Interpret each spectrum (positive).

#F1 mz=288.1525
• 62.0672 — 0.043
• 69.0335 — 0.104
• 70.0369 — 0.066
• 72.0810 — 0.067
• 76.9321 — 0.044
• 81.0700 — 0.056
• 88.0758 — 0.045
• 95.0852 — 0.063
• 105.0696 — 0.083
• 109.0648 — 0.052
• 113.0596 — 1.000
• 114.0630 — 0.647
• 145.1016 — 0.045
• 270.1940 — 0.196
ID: Tentatively C=C(C)C(=O)OCCOCCOCCOC(=O)C(=C)C (C14H22O6, [M+H]+). The selected precursor is its M+1 isotope peak. tR 9 s.

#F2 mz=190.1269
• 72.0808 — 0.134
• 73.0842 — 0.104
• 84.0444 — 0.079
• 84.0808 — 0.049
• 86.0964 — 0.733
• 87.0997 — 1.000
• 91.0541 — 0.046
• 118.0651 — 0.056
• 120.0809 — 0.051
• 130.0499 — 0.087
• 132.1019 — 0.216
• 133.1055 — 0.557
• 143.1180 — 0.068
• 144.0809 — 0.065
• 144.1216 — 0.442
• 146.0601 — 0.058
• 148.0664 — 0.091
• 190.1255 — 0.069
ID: The ion is C8H17N2O3+. The selected precursor is its M+1 isotope peak. tR 45 s.

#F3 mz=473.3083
• 55.0546 — 0.077 [C4H7+]
• 70.0652 — 0.686 [C4H8N+]
• 72.0808 — 0.734 [C4H10N+]
• 81.0335 — 0.085 [C5H5O+]
• 84.0445 — 0.125 [C4H6NO+]
• 84.0808 — 0.886 [C5H10N+]
• 86.0964 — 0.352 [C5H12N+]
• 129.1022 — 1.000 [C6H13N2O+]
• 130.0868 — 0.095 [C6H12NO2+]
• 137.0458 — 0.193 [C5H5N4O+]
• 141.1023 — 0.093 [C7H13N2O+]
• 147.1127 — 0.112 [C6H15N2O2+]
• 155.1184 — 0.062 [C8H15N2O+]
• 200.1394 — 0.170 [C9H18N3O2+]
• 218.1501 — 0.125 [C9H20N3O3+]
• 228.1345 — 0.065 [C10H18N3O3+]
• 228.1712 — 0.069 [C11H22N3O2+]
• 473.3083 — 0.766 [C21H41N6O6+ (precursor)]
ID: C21H41N6O6+; most likely C21H40N6O6 as [M+H]+. No structure assigned. tR 57 s.

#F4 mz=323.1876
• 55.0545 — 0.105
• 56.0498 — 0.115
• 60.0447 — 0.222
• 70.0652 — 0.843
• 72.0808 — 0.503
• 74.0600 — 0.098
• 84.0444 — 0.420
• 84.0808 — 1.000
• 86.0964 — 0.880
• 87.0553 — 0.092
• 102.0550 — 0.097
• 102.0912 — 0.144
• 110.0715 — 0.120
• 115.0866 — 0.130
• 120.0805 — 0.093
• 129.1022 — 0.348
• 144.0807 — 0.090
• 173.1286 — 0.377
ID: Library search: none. Formula: undetermined. Low-mass fragments fit 144.0807 C10H10N+, 129.1022 C6H13N2O+, 120.0805 C8H10N+, 115.0866 C5H11N2O+, 102.0912 C5H12NO+, 102.0550 C4H8NO2+, 87.0553 C3H7N2O+, 86.0964 C5H12N+, 84.0808 C5H10N+, 84.0444 C4H6NO+, 74.0600 C3H8NO+, 72.0808 C4H10N+, 70.0652 C4H8N+, 60.0447 C2H6NO+, 56.0498 C3H6N+, 55.0545 C4H7+. Often a marker: 86.0964 (leucine or isoleucine immonium), 84.0808 (lysine or pipecolate immonium), 84.0444 (glutamate or glutamine fragment); isomers are possible. tR 67 s.

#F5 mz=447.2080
• 55.0546 — 0.079 [C4H7+]
• 70.0652 — 0.249 [C4H8N+]
• 72.0808 — 1.000 [C4H10N+]
• 74.0602 — 0.054 [C3H8NO+]
• 84.0444 — 0.265 [C4H6NO+]
• 84.0808 — 0.248 [C5H10N+]
• 86.0965 — 0.350 [C5H12N+]
• 102.0549 — 0.145 [C4H8NO2+]
• 120.0809 — 0.058 [C8H10N+]
• 129.1024 — 0.103 [C6H13N2O+]
• 130.0500 — 0.056 [C5H8NO3+]
• 143.1182 — 0.054 [C7H15N2O+]
• 169.0974 — 0.053 [C8H13N2O2+]
• 187.1077 — 0.134 [C8H15N2O3+]
• 215.1028 — 0.136 [C9H15N2O4+]
• 233.1131 — 0.139 [C9H17N2O5+]
• 235.0924 — 0.060 [C8H15N2O6+]
• 314.1714 — 0.054 [C14H24N3O5+]
ID: Best ion formula, uncertain: C18H31N4O9+. tR 84 s.

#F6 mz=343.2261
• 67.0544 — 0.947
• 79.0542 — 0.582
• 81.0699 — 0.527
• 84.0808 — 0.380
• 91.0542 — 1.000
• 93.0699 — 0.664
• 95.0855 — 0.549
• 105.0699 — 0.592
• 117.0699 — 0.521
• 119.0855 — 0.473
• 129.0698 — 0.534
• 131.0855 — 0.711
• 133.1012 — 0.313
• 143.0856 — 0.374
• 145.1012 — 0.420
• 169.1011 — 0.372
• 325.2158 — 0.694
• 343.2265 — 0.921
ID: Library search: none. Formula: undetermined. Neutral losses: H2O to 325.2158. Low-mass fragments fit 169.1011 C13H13+, 145.1012 C11H13+, 143.0856 C11H11+, 133.1012 C10H13+, 131.0855 C10H11+, 129.0698 C10H9+, 119.0855 C9H11+, 117.0699 C9H9+, 105.0699 C8H9+, 95.0855 C7H11+, 93.0699 C7H9+, 91.0542 C7H7+, 84.0808 C5H10N+, 81.0699 C6H9+, 79.0542 C6H7+, 67.0544 C5H7+. Often a marker: 91.0542 (benzyl or tropylium), 84.0808 (lysine or pipecolate immonium); isomers are possible. tR 162 s.

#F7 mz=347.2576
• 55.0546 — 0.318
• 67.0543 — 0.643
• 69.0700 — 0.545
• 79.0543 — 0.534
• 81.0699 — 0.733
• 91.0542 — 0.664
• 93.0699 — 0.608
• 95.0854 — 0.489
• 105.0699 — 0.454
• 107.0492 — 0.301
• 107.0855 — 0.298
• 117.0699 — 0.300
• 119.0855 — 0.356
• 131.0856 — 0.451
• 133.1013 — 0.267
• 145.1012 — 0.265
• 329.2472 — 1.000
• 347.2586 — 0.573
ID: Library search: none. Formula: undetermined. Neutral losses: H2O to 329.2472. Low-mass fragments fit 145.1012 C11H13+, 133.1013 C10H13+, 131.0856 C10H11+, 119.0855 C9H11+, 117.0699 C9H9+, 107.0855 C8H11+, 107.0492 C7H7O+, 105.0699 C8H9+, 95.0854 C7H11+, 93.0699 C7H9+, 91.0542 C7H7+, 81.0699 C6H9+, 79.0543 C6H7+, 69.0700 C5H9+, 67.0543 C5H7+, 55.0546 C4H7+. Often a marker: 91.0542 (benzyl or tropylium); isomers are possible. tR 167 s.

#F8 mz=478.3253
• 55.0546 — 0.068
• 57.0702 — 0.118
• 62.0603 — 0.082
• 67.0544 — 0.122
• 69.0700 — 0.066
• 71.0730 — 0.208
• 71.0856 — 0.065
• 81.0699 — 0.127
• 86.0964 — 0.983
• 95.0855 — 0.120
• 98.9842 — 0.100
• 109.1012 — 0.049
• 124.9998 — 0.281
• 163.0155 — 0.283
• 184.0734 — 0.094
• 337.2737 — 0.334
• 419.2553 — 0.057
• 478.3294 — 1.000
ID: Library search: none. Formula: undetermined. Low-mass fragments fit 109.1012 C8H13+, 95.0855 C7H11+, 86.0964 C5H12N+, 81.0699 C6H9+, 71.0856 C5H11+, 69.0700 C5H9+, 67.0544 C5H7+, 62.0603 C2H8NO+, 57.0702 C4H9+, 55.0546 C4H7+. tR 177 s.

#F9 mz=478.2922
• 55.0546 — 0.179 [C4H7+]
• 57.0702 — 0.110 [C4H9+]
• 62.0603 — 0.278 [C2H8NO+]
• 67.0544 — 0.318 [C5H7+]
• 69.0700 — 0.191 [C5H9+]
• 71.0730 — 0.181
• 79.0543 — 0.086 [C6H7+]
• 81.0699 — 0.335 [C6H9+]
• 83.0856 — 0.099 [C6H11+]
• 86.0964 — 0.837 [C5H12N+]
• 93.0699 — 0.096 [C7H9+]
• 95.0855 — 0.283 [C7H11+]
• 98.9842 — 0.157 [H4O4P+]
• 109.1012 — 0.106 [C8H13+]
• 124.9998 — 0.240 [C2H6O4P+]
• 163.0155 — 0.240 [C5H8O4P+]
• 306.2798 — 0.081 [C20H36NO+]
• 337.2737 — 1.000 [C21H37O3+]
ID: Best ion formula, uncertain: C23H45NO7P+. Class: Glycerophospholipids. tR 186 s.

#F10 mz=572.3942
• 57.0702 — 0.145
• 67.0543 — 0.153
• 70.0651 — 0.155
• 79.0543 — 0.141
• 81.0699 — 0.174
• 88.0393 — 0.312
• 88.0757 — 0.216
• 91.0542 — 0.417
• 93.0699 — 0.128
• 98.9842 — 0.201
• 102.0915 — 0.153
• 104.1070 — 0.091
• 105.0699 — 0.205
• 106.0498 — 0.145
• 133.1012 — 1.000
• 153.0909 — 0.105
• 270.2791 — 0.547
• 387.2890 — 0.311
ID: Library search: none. Tentative formulas, best first: C34H54NO6+ (score 0.85, explains 95%). Under C34H54NO6+: assigned ions: 387.2890 C25H39O3+, 270.2791 C17H36NO+, 153.0909 C9H13O2+, 133.1012 C10H13+, 105.0699 C8H9+, 93.0699 C7H9+, 91.0542 C7H7+, 81.0699 C6H9+, 79.0543 C6H7+, 67.0543 C5H7+, 57.0702 C4H9+. tR 208 s.

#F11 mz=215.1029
• 56.0499 — 0.053 [C3H6N+]
• 70.0652 — 1.000 [C4H8N+]
• 72.0809 — 0.276 [C4H10N+]
• 84.0809 — 0.158 [C5H10N+]
• 86.0966 — 0.108 [C5H12N+]
• 98.0602 — 0.059 [C5H8NO+]
• 98.0967 — 0.120 [C6H12N+]
• 108.0558 — 0.055
• 120.0559 — 0.055
• 147.0668 — 0.067
• 169.1338 — 0.115
• 173.0824 — 0.107
• 174.0776 — 0.160
• 187.1232 — 0.120
• 188.0933 — 0.114
• 192.0193 — 0.591
• 198.0773 — 0.054
• 215.1031 — 0.239 [C9H15N2O4+ (precursor)]
ID: C9H15N2O4+; most likely C9H14N2O4 as [M+H]+. No structure assigned. This scan alone may not settle the call. tR 225 s.

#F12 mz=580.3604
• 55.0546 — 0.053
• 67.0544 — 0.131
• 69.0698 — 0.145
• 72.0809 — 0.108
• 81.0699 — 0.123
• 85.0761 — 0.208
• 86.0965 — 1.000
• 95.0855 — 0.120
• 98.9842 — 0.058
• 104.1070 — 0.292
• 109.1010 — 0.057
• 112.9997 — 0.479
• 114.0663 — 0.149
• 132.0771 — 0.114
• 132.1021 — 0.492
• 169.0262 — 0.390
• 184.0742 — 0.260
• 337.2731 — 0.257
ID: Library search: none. Formula: undetermined. Low-mass fragments fit 132.1021 C6H14NO2+, 114.0663 C4H8N3O+, 109.1010 C8H13+, 104.1070 C5H14NO+, 95.0855 C7H11+, 86.0965 C5H12N+, 85.0761 C4H9N2+, 81.0699 C6H9+, 72.0809 C4H10N+, 69.0698 C5H9+, 67.0544 C5H7+, 55.0546 C4H7+. Often a marker: 104.1070 (choline); isomers are possible. tR 265 s.

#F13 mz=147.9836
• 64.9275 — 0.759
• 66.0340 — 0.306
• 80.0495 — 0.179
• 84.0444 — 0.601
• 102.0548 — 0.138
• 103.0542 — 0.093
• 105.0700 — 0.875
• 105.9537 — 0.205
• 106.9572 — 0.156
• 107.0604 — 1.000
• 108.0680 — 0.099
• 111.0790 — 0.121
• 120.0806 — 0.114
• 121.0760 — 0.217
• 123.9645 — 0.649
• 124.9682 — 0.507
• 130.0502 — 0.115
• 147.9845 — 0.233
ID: Likely inorganic or metal-containing ion. tR 280 s.

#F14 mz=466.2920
• 55.0546 — 0.078 [C4H7+]
• 57.0699 — 0.045 [C4H9+]
• 67.0545 — 0.220 [C5H7+]
• 69.0700 — 0.099 [C5H9+]
• 81.0699 — 0.345 [C6H9+]
• 83.0857 — 0.055 [C6H11+]
• 93.0699 — 0.070 [C7H9+]
• 95.0854 — 0.201 [C7H11+]
• 97.1011 — 0.081 [C7H13+]
• 109.1011 — 0.058 [C8H13+]
• 112.9997 — 0.935 [CH6O4P+]
• 169.0261 — 1.000 [C4H10O5P+]
• 184.9808 — 0.053
• 263.2387 — 0.060
• 337.2734 — 0.457 [C21H37O3+]
• 456.1973 — 0.054
• 462.6719 — 0.052
ID: [M+NH4]+ of C22H41O7P; a weak lead is CCCCCC=CCC=CCCCCCCCC(=O)OCC(O)COP(=O)(O)OC or something close to it. Class: Glycerophospholipids. tR 290 s.
Possible structures for C22H41O7P [M+NH4]+ (probability): CCCCCC=CCC=CCCCCCCCC(=O)OCC(O)COP(=O)(O)OC, p=0.59 | none of these, p=0.41

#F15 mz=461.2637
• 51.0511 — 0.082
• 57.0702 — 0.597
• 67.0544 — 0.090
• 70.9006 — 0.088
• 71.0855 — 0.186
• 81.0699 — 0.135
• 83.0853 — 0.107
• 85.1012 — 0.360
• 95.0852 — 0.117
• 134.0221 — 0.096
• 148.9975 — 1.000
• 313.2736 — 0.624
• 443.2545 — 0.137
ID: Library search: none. Tentative formulas, best first: C21H43NaO7P+ (score 0.54, explains 86%); C25H37N2O6+ (score 0.43, explains 86%). If right, neutral C21H43O7P, [M+Na]+. Under C21H43NaO7P+: fragments: 443.2545 C21H41NaO6P+, 313.2736 C19H37O3+, 148.9975 C2H7NaO4P+, 95.0852 C7H11+, 85.1012 C6H13+, 83.0853 C6H11+, 81.0699 C6H9+, 71.0855 C5H11+, 67.0544 C5H7+, 57.0702 C4H9+. Neutral losses: H2O to 443.2545. tR 334 s.

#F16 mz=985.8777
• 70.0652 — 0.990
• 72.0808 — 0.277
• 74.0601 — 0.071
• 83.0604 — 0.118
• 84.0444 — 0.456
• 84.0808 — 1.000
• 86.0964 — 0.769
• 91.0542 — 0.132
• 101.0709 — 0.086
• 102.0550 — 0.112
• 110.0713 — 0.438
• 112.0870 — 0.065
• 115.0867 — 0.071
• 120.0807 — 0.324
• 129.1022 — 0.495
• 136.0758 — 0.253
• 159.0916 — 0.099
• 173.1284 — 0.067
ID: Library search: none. Formula: undetermined. Low-mass fragments fit 173.1284 C8H17N2O2+, 159.0916 C10H11N2+, 136.0758 C8H10NO+, 129.1022 C6H13N2O+, 120.0807 C8H10N+, 115.0867 C5H11N2O+, 112.0870 C5H10N3+, 110.0713 C5H8N3+, 102.0550 C4H8NO2+, 101.0709 C4H9N2O+, 91.0542 C7H7+, 86.0964 C5H12N+, 84.0808 C5H10N+, 84.0444 C4H6NO+, 83.0604 C4H7N2+, 74.0601 C3H8NO+, 72.0808 C4H10N+, 70.0652 C4H8N+. Often a marker: 136.0758 (tyrosine immonium), 120.0807 (phenylalanine immonium), 110.0713 (histidine immonium); isomers are possible. tR 358 s.

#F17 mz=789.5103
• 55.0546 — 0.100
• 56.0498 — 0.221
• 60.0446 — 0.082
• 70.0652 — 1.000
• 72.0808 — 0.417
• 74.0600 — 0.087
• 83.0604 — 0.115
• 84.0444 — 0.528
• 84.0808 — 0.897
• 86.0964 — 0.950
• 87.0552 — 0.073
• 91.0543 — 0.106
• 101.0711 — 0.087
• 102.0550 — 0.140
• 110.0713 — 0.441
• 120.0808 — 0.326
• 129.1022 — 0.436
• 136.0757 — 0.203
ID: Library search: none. Formula: undetermined. Low-mass fragments fit 136.0757 C8H10NO+, 129.1022 C6H13N2O+, 120.0808 C8H10N+, 110.0713 C5H8N3+, 102.0550 C4H8NO2+, 101.0711 C4H9N2O+, 91.0543 C7H7+, 87.0552 C3H7N2O+, 86.0964 C5H12N+, 84.0808 C5H10N+, 84.0444 C4H6NO+, 83.0604 C4H7N2+, 74.0600 C3H8NO+, 72.0808 C4H10N+, 70.0652 C4H8N+, 60.0446 C2H6NO+, 56.0498 C3H6N+, 55.0546 C4H7+. Often a marker: 136.0757 (tyrosine immonium), 120.0808 (phenylalanine immonium), 110.0713 (histidine immonium); isomers are possible. tR 358 s.

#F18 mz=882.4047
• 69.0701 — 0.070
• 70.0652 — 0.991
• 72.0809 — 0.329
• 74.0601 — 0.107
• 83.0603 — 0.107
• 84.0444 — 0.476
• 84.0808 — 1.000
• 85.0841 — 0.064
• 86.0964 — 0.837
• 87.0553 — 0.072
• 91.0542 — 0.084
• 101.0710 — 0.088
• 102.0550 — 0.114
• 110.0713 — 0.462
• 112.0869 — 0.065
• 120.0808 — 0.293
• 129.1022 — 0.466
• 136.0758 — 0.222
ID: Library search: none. Formula: undetermined. Low-mass fragments fit 136.0758 C8H10NO+, 129.1022 C6H13N2O+, 120.0808 C8H10N+, 112.0869 C5H10N3+, 110.0713 C5H8N3+, 102.0550 C4H8NO2+, 101.0710 C4H9N2O+, 91.0542 C7H7+, 87.0553 C3H7N2O+, 86.0964 C5H12N+, 84.0808 C5H10N+, 84.0444 C4H6NO+, 83.0603 C4H7N2+, 74.0601 C3H8NO+, 72.0809 C4H10N+, 70.0652 C4H8N+, 69.0701 C5H9+. Often a marker: 136.0758 (tyrosine immonium), 120.0808 (phenylalanine immonium), 110.0713 (histidine immonium); isomers are possible. tR 359 s.

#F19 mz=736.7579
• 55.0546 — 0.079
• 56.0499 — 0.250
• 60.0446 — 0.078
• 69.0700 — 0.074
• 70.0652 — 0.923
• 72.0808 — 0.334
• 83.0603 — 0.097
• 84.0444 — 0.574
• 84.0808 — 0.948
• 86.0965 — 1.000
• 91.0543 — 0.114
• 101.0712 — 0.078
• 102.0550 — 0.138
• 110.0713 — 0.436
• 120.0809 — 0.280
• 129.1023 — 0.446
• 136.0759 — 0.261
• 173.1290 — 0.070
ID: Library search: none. Formula: undetermined. Low-mass fragments fit 136.0759 C8H10NO+, 129.1023 C6H13N2O+, 120.0809 C8H10N+, 110.0713 C5H8N3+, 102.0550 C4H8NO2+, 101.0712 C4H9N2O+, 91.0543 C7H7+, 86.0965 C5H12N+, 84.0808 C5H10N+, 84.0444 C4H6NO+, 83.0603 C4H7N2+, 72.0808 C4H10N+, 70.0652 C4H8N+, 69.0700 C5H9+, 60.0446 C2H6NO+, 56.0499 C3H6N+, 55.0546 C4H7+. Often a marker: 136.0759 (tyrosine immonium), 120.0809 (phenylalanine immonium), 110.0713 (histidine immonium); isomers are possible. tR 361 s.

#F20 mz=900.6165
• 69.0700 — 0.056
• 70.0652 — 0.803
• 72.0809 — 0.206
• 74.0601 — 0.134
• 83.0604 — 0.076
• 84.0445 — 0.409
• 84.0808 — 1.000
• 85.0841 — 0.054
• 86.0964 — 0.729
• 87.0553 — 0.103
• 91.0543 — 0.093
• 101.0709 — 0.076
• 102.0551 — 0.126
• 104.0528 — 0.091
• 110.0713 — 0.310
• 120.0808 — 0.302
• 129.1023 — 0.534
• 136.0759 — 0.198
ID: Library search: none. Formula: undetermined. Low-mass fragments fit 136.0759 C8H10NO+, 129.1023 C6H13N2O+, 120.0808 C8H10N+, 110.0713 C5H8N3+, 102.0551 C4H8NO2+, 101.0709 C4H9N2O+, 91.0543 C7H7+, 87.0553 C3H7N2O+, 86.0964 C5H12N+, 84.0808 C5H10N+, 84.0445 C4H6NO+, 83.0604 C4H7N2+, 74.0601 C3H8NO+, 72.0809 C4H10N+, 70.0652 C4H8N+, 69.0700 C5H9+. Often a marker: 136.0759 (tyrosine immonium), 120.0808 (phenylalanine immonium), 110.0713 (histidine immonium); isomers are possible. tR 362 s.

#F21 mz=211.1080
• 69.0701 — 0.120 [C5H9+]
• 70.0652 — 1.000 [C4H8N+]
• 72.0808 — 0.240 [C4H10N+]
• 81.0698 — 0.135 [C6H9+]
• 84.0443 — 0.202 [C4H6NO+]
• 86.0964 — 0.939 [C5H12N+]
• 98.0601 — 0.554 [C5H8NO+]
• 113.9636 — 0.131
• 119.9572 — 0.152
• 125.9703 — 0.168
• 137.0460 — 0.171
• 138.1276 — 0.125
• 146.9739 — 0.172
• 169.9903 — 0.185
• 183.1136 — 0.151 [C9H15N2O2+ loss of CO]
• 183.1491 — 0.195
• 193.9732 — 0.981
• 211.1082 — 0.343 [C10H15N2O3+ (precursor)]
ID: Best ion formula, uncertain: C10H15N2O3+. tR 362 s.

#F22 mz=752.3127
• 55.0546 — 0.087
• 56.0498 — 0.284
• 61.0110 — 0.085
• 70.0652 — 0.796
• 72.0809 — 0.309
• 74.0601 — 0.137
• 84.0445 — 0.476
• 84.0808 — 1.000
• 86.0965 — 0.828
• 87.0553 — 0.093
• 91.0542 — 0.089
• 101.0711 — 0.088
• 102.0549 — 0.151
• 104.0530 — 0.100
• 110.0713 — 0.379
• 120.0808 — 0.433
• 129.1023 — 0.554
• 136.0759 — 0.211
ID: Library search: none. Tentative formulas, best first: C38H50N5O7S2+ (score 0.11, explains 100%). Low-mass fragments fit 136.0759 C8H10NO+, 129.1023 C6H13N2O+, 120.0808 C8H10N+, 110.0713 C5H8N3+, 102.0549 C4H8NO2+, 101.0711 C4H9N2O+, 91.0542 C7H7+, 87.0553 C3H7N2O+, 86.0965 C5H12N+, 84.0808 C5H10N+, 84.0445 C4H6NO+, 74.0601 C3H8NO+, 72.0809 C4H10N+, 70.0652 C4H8N+, 56.0498 C3H6N+, 55.0546 C4H7+. Often a marker: 136.0759 (tyrosine immonium), 120.0808 (phenylalanine immonium), 110.0713 (histidine immonium); isomers are possible. tR 364 s.

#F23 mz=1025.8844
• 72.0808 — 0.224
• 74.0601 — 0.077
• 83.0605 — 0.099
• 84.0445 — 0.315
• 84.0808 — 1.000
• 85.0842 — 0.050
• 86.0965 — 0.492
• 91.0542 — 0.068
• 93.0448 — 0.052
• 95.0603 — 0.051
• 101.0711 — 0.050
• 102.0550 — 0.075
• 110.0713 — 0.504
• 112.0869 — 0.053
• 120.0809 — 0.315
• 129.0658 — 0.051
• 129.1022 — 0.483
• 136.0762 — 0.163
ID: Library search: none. Formula: undetermined. Low-mass fragments fit 136.0762 C8H10NO+, 129.1022 C6H13N2O+, 129.0658 C5H9N2O2+, 120.0809 C8H10N+, 112.0869 C5H10N3+, 110.0713 C5H8N3+, 102.0550 C4H8NO2+, 95.0603 C5H7N2+, 93.0448 C5H5N2+, 91.0542 C7H7+, 86.0965 C5H12N+, 84.0808 C5H10N+, 84.0445 C4H6NO+, 83.0605 C4H7N2+, 74.0601 C3H8NO+, 72.0808 C4H10N+. Often a marker: 136.0762 (tyrosine immonium), 120.0809 (phenylalanine immonium), 110.0713 (histidine immonium); isomers are possible. tR 370 s.

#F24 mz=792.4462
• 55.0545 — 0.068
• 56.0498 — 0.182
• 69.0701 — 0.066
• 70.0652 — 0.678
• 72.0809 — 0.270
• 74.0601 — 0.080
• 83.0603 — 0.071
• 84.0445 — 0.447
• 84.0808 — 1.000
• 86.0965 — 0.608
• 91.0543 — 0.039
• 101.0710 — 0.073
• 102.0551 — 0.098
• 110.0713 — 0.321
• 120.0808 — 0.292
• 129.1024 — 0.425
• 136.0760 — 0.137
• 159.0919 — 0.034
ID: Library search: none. Formula: undetermined. Low-mass fragments fit 136.0760 C8H10NO+, 129.1024 C6H13N2O+, 120.0808 C8H10N+, 110.0713 C5H8N3+, 102.0551 C4H8NO2+, 101.0710 C4H9N2O+, 86.0965 C5H12N+, 84.0808 C5H10N+, 84.0445 C4H6NO+, 83.0603 C4H7N2+, 74.0601 C3H8NO+, 72.0809 C4H10N+, 70.0652 C4H8N+, 69.0701 C5H9+, 56.0498 C3H6N+, 55.0545 C4H7+. Often a marker: 120.0808 (phenylalanine immonium), 110.0713 (histidine immonium), 86.0965 (leucine or isoleucine immonium); isomers are possible. tR 373 s.

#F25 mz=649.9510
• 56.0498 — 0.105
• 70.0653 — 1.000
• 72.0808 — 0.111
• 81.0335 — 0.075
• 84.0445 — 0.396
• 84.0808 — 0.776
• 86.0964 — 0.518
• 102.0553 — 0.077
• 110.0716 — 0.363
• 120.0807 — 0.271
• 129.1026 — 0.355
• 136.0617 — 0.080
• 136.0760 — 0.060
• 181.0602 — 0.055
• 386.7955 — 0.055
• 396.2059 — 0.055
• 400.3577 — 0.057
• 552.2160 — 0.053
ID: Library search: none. Formula: undetermined. Low-mass fragments fit 136.0760 C8H10NO+, 136.0617 C5H6N5+, 129.1026 C6H13N2O+, 120.0807 C8H10N+, 102.0553 C4H8NO2+, 86.0964 C5H12N+, 84.0808 C5H10N+, 84.0445 C4H6NO+, 81.0335 C5H5O+, 72.0808 C4H10N+, 70.0653 C4H8N+, 56.0498 C3H6N+. Often a marker: 120.0807 (phenylalanine immonium), 86.0964 (leucine or isoleucine immonium), 84.0808 (lysine or pipecolate immonium); isomers are possible. tR 373 s.

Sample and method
Source: Mus musculus
Acquired on: Q Exactive
Preparation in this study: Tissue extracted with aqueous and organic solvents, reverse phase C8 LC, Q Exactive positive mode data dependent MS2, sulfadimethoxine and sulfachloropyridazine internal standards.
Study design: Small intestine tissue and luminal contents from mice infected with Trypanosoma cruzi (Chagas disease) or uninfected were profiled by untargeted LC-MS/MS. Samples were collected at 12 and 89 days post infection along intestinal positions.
Distance from anus: 35 cm
Time: 12 days post infection
Material: small intestine tissue
Setting: jejunum
Health: Chagas disease
Method: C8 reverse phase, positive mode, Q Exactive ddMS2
Treatment: Trypanosoma cruzi infection
Title: Mice GIMap Small-Intestine Positive
